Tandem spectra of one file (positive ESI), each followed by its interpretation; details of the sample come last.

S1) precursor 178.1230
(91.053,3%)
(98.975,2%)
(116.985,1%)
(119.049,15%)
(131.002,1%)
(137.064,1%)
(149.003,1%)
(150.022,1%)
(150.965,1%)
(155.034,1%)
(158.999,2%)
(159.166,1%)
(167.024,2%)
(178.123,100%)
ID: Ion formula probably C11H16NO+. It comes off at 0.4 min.
Fragment ions: 91.053 C7H7+ loss of C4H9NO; 119.049 C8H7O+ loss of C3H9N; 178.123 C11H16NO+ (precursor)

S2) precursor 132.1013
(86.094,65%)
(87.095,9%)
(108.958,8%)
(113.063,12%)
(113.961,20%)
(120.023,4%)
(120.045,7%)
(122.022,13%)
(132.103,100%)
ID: Composition C6H14NO2+; not identified further. This scan alone may not settle the call. It comes off at 2.1 min.

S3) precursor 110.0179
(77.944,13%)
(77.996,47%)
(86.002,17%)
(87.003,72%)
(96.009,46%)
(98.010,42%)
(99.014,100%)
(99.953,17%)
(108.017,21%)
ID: Likely magnesium adduct ion: MgC2H7O2Na+. It comes off at 2.2 min.

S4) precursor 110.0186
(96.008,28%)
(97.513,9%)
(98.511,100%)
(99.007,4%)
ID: Likely magnesium adduct ion: MgC2H7O2Na+. This scan alone may not settle the call. It comes off at 2.4 min.

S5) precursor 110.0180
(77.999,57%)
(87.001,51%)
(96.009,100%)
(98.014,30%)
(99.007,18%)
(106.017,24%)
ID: Likely magnesium adduct ion: MgC2H7O2Na+. This scan alone may not settle the call. It comes off at 4.0 min.

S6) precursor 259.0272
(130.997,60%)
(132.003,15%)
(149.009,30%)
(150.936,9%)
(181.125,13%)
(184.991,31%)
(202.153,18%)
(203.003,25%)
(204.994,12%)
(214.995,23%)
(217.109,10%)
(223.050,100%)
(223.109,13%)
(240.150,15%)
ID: Neutral losses: HCl to 223.050, 3 H2O to 204.994. It comes off at 4.3 min.

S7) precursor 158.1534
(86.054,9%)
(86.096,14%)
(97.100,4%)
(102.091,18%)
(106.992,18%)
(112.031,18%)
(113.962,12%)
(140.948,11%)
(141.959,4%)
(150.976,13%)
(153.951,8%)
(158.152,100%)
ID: Neutral losses: C4H8 to 102.091. It comes off at 5.1 min.

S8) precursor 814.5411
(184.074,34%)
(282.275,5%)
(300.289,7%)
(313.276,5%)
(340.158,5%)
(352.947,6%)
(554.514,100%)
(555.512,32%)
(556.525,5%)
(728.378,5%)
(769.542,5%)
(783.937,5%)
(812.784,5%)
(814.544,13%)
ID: Probably PI-Cer 34:0;O4, C40H80NO13P, as [M+H]+. It comes off at 9.9 min.
Fragment ions: 300.289 C18H38NO2+; 340.158 C13H26NO9+; 554.514 C34H68NO4+; 555.512 C38H67O2+; 814.544 C40H81NO13P+ (precursor)

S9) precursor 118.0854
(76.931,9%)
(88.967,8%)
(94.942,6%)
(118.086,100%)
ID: Ion formula probably C5H12NO2+. This scan alone may not settle the call. It comes off at 12.4 min.

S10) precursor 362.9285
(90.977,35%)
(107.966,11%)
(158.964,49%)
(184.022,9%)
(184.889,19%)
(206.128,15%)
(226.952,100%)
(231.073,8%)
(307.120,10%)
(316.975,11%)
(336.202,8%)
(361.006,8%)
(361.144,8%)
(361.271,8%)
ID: Likely inorganic or metal-containing ion. It comes off at 14.0 min.

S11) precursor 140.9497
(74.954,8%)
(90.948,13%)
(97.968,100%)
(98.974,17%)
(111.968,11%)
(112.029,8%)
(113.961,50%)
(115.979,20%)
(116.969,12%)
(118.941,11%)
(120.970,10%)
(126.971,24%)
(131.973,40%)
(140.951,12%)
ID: Likely inorganic or metal-containing ion. It comes off at 15.0 min.

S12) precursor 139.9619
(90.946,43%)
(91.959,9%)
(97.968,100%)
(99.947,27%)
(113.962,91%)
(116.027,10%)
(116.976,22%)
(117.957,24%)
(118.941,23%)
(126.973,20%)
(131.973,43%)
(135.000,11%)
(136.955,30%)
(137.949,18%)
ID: Likely inorganic or metal-containing ion. It comes off at 15.0 min.

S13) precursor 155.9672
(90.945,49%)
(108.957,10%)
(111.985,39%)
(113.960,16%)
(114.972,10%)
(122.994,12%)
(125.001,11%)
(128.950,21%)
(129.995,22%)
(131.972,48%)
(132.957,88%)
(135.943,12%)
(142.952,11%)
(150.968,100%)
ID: Likely inorganic or metal-containing ion. This scan alone may not settle the call. It comes off at 15.0 min.

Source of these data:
Instrument: maXis
Study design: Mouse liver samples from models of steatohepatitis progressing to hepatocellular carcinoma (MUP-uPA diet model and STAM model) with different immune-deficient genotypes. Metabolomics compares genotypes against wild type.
Sample: run type: blank
Title: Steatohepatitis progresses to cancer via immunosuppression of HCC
